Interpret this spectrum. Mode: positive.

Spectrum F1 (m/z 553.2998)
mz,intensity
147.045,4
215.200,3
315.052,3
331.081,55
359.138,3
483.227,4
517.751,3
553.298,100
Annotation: The ion is C27H46NaO10+. This ion alone may not settle the call. It comes off at 259 s.

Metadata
Organism or sample type: Zea mays
Acquired on: Q-Exactive
Health: healthy
Method: Q-Exactive LC-MS/MS
Dataset: 3D-Maize I
